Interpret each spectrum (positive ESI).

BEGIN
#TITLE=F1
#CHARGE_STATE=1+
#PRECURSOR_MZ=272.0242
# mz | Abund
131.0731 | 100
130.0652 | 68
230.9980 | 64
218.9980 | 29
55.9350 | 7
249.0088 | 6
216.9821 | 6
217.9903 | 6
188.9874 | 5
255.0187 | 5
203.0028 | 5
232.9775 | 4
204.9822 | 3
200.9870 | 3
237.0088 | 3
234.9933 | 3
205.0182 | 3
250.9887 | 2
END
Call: Probably not a sample metabolite as such: iron adduct ion, FeC12H12N2O2+. tR 341 s.

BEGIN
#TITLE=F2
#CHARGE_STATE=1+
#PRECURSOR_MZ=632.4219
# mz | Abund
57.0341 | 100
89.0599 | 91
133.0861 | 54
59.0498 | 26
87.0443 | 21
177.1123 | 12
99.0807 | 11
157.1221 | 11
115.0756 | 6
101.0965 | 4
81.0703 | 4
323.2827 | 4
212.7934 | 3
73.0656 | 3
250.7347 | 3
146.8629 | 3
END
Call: Ion C29H62NO13+, likely [M+NH4]+ of C29H58O13; structure open. tR 448 s.
Peaks:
57.0341 C3H5O+
59.0498 C3H7O+
87.0443 C4H7O2+
89.0599 C4H9O2+
99.0807 C6H11O+
115.0756 C6H11O2+
133.0861 C6H13O3+
157.1221 C9H17O2+
177.1123 C8H17O4+

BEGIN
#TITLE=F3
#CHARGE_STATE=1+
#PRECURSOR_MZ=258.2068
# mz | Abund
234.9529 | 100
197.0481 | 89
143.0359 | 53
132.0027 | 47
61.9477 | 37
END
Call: Tentative composition C14H28NO3+. tR 449 s.

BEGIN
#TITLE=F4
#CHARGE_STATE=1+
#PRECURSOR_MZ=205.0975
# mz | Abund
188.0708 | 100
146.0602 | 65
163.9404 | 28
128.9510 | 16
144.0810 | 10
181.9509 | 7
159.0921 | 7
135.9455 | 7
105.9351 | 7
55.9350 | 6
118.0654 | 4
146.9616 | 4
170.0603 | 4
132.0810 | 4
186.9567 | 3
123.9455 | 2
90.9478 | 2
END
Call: [M+H]+ of C11H12N2O2, probably Tryptophan, NC(Cc1c[nH]c2ccccc12)C(=O)O. Class: Indoles and derivatives. This scan alone may not settle the call. tR 90 s.
Peaks:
118.0654 C8H8N+ (piece *c1c[nH]c2ccccc12)
144.0810 C10H10N+ loss of CH3NO2
146.0602 C9H8NO+ loss of C2H5NO
159.0921 C10H11N2+ tryptophan immonium
188.0708 C11H10NO2+ loss of NH3
Chance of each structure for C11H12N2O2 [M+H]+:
Tryptophan, NC(Cc1c[nH]c2ccccc12)C(=O)O 0.79
not listed 0.21

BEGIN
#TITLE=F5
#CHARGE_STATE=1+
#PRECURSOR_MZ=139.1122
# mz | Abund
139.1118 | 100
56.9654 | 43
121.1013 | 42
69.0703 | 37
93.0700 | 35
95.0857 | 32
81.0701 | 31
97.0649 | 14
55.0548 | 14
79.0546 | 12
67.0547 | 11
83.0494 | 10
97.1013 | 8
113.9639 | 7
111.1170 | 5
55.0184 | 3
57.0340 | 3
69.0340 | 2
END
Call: Ion formula C9H15O+; adduct and structure open. tR 354 s.
Peaks:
55.0184 C3H3O+ loss of C6H12
55.0548 C4H7+ loss of C5H8O
57.0340 C3H5O+ loss of C6H10
67.0547 C5H7+ loss of C4H8O
69.0340 C4H5O+ loss of C5H10
69.0703 C5H9+ loss of C4H6O
79.0546 C6H7+ loss of C3H8O
81.0701 C6H9+ loss of C3H6O
83.0494 C5H7O+ loss of C4H8
93.0700 C7H9+ loss of C2H6O
95.0857 C7H11+ loss of C2H4O
97.0649 C6H9O+ loss of C3H6
97.1013 C7H13+ loss of C2H2O
111.1170 C8H15+ loss of CO
121.1013 C9H13+ loss of H2O
139.1118 precursor

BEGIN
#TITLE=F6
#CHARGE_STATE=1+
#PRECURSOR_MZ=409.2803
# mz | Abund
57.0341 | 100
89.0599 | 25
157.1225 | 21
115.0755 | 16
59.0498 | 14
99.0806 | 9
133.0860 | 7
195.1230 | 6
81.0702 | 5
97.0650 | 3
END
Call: Ion C20H41O8+, likely [M+H]+ of C20H40O8; structure open. tR 446 s.
Peaks:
57.0341 C3H5O+
59.0498 C3H7O+
81.0702 C6H9+
89.0599 C4H9O2+
99.0806 C6H11O+
115.0755 C6H11O2+
133.0860 C6H13O3+
157.1225 C9H17O2+
195.1230 C8H19O5+
Chance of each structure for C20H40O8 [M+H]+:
C=CCOCC(C)OCC(C)OCC(C)OCCOCCOCCOCCO (in silico) 0.18
not listed 0.82

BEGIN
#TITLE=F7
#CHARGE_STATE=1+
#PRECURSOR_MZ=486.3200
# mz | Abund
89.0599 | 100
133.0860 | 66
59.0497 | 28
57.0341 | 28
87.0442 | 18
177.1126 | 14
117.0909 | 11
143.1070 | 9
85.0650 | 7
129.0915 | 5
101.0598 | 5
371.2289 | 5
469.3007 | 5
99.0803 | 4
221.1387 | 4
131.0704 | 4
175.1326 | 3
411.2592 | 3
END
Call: Ranked ion formulas (unconfirmed): C22H49NO8P+, score 0.23. Fragments with one fitting formula: 143.1070 C8H15O2+, 133.0860 C6H13O3+, 129.0915 C7H13O2+, 117.0909 C6H13O2+, 101.0598 C5H9O2+, 89.0599 C4H9O2+, 87.0442 C4H7O2+, 85.0650 C5H9O+, 59.0497 C3H7O+, 57.0341 C3H5O+. tR 392 s.

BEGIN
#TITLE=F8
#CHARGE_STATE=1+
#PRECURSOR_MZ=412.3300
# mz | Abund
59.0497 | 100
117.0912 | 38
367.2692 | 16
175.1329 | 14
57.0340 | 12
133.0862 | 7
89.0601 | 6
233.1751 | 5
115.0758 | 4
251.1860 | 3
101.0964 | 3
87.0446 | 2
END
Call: Fragments with one fitting formula: 133.0862 C6H13O3+, 117.0912 C6H13O2+, 89.0601 C4H9O2+, 59.0497 C3H7O+, 57.0340 C3H5O+. tR 404 s.

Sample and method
Acquired on: Q Exactive
Extract: methanol-water 1:1
Method: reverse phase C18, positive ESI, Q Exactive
Material: Buns
Study: Burger ingredients common human diet
MassIVE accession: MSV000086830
